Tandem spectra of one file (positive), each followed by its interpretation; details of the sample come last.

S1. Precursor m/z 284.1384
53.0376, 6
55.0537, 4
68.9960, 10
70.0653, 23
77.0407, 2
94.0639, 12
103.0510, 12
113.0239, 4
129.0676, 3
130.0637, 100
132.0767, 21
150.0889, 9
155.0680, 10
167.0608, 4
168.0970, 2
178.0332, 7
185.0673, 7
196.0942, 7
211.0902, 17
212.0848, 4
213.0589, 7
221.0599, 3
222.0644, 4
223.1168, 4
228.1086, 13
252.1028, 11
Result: [M+H]+ of C16H17N3O2; a weak lead is cyclo(L-Trp-L-Pro), O=C1NC(Cc2c[nH]c3ccccc23)C(=O)N2CCCC12 or something close to it. Confidence 0.56. RT 1.3 min.
Ranked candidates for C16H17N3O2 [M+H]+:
- 0.26 cyclo(L-Trp-L-Pro), O=C1NC(Cc2c[nH]c3ccccc23)C(=O)N2CCCC12
- 0.74 other
Peaks:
- m/z 53.0376 C4H5+
- m/z 68.9960 C3HO2+
- m/z 70.0653 C4H8N+
- m/z 94.0639 C6H8N+
- m/z 103.0510 C3H7N2O2+
- m/z 130.0637 C9H8N+
- m/z 132.0767 C4H10N3O2+

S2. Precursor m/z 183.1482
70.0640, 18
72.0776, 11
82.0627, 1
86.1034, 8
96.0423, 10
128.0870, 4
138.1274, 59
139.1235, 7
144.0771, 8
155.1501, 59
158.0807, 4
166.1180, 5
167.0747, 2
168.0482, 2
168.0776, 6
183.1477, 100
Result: Ion formula C10H19N2O+; adduct and structure open. This scan alone may not settle the call. RT 1.2 min.

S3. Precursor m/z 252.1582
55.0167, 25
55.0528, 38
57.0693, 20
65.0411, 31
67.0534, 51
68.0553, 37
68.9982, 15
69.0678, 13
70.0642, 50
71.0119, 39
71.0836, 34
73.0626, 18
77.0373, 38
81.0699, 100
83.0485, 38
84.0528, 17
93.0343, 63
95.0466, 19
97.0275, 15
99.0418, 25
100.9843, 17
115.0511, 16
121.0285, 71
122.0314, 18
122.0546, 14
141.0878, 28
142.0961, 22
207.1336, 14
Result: Ion formula probably C14H22NO3+. Confidence 0.57. RT 1.4 min.
Peaks:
- m/z 55.0167 C3H3O+
- m/z 55.0528 C4H7+
- m/z 57.0693 C4H9+
- m/z 67.0534 C5H7+
- m/z 68.9982 C3HO2+
- m/z 70.0642 C4H8N+
- m/z 71.0119 C3H3O2+
- m/z 77.0373 C6H5+
- m/z 81.0699 C6H9+
- m/z 83.0485 C5H7O+
- m/z 93.0343 C6H5O+
- m/z 97.0275 C5H5O2+
- m/z 121.0285 C7H5O2+

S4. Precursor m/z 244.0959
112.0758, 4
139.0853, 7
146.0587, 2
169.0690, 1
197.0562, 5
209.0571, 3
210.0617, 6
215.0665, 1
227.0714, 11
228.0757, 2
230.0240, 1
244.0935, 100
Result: Ion formula probably C14H14NO3+. RT 1.1 min.

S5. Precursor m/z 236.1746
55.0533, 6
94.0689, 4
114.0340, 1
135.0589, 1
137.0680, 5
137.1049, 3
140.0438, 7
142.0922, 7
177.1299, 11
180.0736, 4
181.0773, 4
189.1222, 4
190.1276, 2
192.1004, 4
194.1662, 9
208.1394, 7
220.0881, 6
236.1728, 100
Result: By mass alone: 55.0533 C4H7+. RT 1.4 min.

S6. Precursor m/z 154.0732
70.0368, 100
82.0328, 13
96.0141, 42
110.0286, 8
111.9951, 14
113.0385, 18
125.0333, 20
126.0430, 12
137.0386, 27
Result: Ion formula probably C5H8N5O+. This scan alone may not settle the call. RT 1.3 min.

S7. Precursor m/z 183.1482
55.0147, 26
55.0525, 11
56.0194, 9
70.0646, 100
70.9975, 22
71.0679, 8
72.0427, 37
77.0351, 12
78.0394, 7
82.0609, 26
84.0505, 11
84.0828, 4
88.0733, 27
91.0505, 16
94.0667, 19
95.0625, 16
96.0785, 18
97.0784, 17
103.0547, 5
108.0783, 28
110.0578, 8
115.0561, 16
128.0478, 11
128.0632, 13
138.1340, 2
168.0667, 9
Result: Likely formula C10H18N2O ([M+H]+, ion C10H19N2O+). Much of the strong signal is not assigned to this ion. RT 1.2 min.

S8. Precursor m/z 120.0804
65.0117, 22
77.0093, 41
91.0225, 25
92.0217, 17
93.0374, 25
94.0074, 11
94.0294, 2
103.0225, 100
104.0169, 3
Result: Ion formula probably C8H10N+. Much of the strong signal is not assigned to this ion. RT 1.3 min.

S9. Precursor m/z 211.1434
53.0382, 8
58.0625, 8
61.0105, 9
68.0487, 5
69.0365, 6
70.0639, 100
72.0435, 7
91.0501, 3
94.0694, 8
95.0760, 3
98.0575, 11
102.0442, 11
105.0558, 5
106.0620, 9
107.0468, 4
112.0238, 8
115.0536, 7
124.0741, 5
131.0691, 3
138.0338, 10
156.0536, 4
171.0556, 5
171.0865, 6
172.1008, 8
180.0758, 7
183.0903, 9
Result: [M+H]+ of C11H18N2O2; a weak lead is Cyclo(proline-leucine), CC(C)CC1NC(=O)C2CCCN2C1=O or something close to it. Confidence 0.58. RT 1.3 min.
Ranked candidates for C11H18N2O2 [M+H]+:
- 0.58 Cyclo(proline-leucine), CC(C)CC1NC(=O)C2CCCN2C1=O
- 0.42 other
Peaks:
- m/z 53.0382 C4H5+
- m/z 68.0487 C4H6N+
- m/z 70.0639 C4H8N+
- m/z 72.0435 C3H6NO+
- m/z 115.0536 C9H7+
- m/z 124.0741 C7H10NO+

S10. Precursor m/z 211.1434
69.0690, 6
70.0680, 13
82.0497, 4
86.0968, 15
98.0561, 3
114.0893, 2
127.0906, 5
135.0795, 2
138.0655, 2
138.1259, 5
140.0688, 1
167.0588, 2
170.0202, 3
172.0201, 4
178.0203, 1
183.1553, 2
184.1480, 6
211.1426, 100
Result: Likely formula C11H18N2O2 ([M+H]+, ion C11H19N2O2+). RT 1.3 min.

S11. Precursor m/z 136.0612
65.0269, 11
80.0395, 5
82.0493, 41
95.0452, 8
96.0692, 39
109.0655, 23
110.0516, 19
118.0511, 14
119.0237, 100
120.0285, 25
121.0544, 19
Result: Ion formula probably C5H6N5+. This scan alone may not settle the call. RT 1.2 min.

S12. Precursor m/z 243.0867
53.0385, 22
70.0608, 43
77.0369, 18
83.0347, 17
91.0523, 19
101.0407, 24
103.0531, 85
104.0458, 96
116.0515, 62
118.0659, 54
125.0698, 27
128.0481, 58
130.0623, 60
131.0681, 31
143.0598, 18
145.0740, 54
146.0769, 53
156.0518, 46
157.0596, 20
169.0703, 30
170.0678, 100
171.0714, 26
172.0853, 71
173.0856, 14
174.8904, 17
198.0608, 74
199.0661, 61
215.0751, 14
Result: Ion formula C12H11N4O2+; adduct and structure open. This scan alone may not settle the call. RT 1.3 min.

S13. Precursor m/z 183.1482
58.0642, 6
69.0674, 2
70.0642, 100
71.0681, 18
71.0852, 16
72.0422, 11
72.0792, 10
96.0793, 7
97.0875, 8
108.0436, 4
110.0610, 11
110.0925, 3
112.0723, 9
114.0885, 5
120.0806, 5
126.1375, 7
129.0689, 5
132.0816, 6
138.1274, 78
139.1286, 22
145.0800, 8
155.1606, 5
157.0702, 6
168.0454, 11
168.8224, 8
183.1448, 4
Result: Likely formula C10H18N2O ([M+H]+, ion C10H19N2O+). Confidence 0.81. RT 1.2 min.
Peaks:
- m/z 58.0642 C3H8N+
- m/z 70.0642 C4H8N+
- m/z 71.0852 C5H11+
- m/z 72.0792 C4H10N+
- m/z 96.0793 C6H10N+
- m/z 110.0610 C6H8NO+
- m/z 120.0806 C8H10N+
- m/z 138.1274 C9H16N+

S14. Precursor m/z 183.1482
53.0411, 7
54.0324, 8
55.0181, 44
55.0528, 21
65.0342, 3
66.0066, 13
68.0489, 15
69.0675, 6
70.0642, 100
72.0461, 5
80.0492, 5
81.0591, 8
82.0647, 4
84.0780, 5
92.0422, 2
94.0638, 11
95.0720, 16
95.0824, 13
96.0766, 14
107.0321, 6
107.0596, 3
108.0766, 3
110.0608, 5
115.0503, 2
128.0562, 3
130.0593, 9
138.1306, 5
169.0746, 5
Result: Likely formula C10H18N2O ([M+H]+, ion C10H19N2O+). This scan alone may not settle the call. Confidence 0.80. RT 1.2 min.
Peaks:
- m/z 54.0324 C3H4N+
- m/z 55.0181 C3H3O+
- m/z 55.0528 C4H7+
- m/z 68.0489 C4H6N+
- m/z 70.0642 C4H8N+
- m/z 80.0492 C5H6N+
- m/z 82.0647 C5H8N+
- m/z 94.0638 C6H8N+
- m/z 110.0608 C6H8NO+

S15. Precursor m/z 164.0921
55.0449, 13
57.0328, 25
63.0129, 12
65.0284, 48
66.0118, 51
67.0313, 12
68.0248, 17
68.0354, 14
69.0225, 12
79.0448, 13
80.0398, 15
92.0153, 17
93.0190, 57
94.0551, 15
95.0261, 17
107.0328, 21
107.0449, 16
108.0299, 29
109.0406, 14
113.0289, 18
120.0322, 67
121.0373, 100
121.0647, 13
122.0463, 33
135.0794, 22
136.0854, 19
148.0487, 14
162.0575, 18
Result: Ion formula C7H10N5+; adduct and structure open. This scan alone may not settle the call. Much of the strong signal is not assigned to this ion. RT 1.2 min.

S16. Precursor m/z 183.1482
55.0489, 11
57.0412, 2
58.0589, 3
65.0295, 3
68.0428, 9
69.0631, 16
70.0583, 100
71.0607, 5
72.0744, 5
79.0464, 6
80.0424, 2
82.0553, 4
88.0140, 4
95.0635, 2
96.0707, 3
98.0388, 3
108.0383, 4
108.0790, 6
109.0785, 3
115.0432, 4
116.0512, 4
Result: Ion formula C10H19N2O+; adduct and structure open. This scan alone may not settle the call. Much of the strong signal is not assigned to this ion. RT 1.2 min.

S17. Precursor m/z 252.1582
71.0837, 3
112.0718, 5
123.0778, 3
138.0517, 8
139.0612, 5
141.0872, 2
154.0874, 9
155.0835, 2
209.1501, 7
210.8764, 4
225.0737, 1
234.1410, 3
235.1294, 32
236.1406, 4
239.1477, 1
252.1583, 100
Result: Ion formula C14H22NO3+; adduct and structure open. This scan alone may not settle the call. RT 1.4 min.

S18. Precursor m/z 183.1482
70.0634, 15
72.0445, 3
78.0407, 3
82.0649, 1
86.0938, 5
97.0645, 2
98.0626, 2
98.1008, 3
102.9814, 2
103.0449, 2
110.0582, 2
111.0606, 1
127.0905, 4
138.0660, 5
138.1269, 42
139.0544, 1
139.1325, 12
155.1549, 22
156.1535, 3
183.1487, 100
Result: Likely formula C10H18N2O ([M+H]+, ion C10H19N2O+). Class: Carboxylic acids and derivatives. This scan alone may not settle the call. Confidence 0.82. RT 1.2 min.
Peaks:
- m/z 70.0634 C4H8N+
- m/z 72.0445 C3H6NO+
- m/z 97.0645 C6H9O+
- m/z 138.1269 C9H16N+
- m/z 155.1549 C9H19N2+
- m/z 183.1487 C10H19N2O+ precursor

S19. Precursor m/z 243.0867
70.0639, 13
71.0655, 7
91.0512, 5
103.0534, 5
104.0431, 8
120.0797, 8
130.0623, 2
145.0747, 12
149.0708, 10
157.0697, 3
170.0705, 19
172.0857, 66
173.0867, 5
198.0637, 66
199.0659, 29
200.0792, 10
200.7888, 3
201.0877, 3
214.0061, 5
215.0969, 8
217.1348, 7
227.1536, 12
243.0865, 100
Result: [M+H]+ of C12H10N4O2, probably lumichrome, Cc1cc2nc3[nH]c(=O)[nH]c(=O)c3nc2cc1C. Class: Pteridines and derivatives. Confidence 0.86. RT 1.3 min.
Ranked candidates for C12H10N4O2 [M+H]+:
- 0.86 lumichrome, Cc1cc2nc3[nH]c(=O)[nH]c(=O)c3nc2cc1C
- 0.14 other
Peaks:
- m/z 103.0534 C8H7+
- m/z 145.0747 C9H9N2+
- m/z 149.0708 C8H9N2O+
- m/z 170.0705 C10H8N3+
- m/z 172.0857 C10H10N3+
- m/z 198.0637 C11H8N3O+
- m/z 200.0792 C11H10N3O+
- m/z 243.0865 C12H11N4O2+ precursor

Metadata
Sample origin: Antarctic bacteria
Instrument: Agilent QTOF
Treatment: untreated control
Medium: YES
Dataset: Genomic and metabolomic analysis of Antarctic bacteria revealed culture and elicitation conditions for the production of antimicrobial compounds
Keywords: Metabolome, Antarctic, Bacteria
Repository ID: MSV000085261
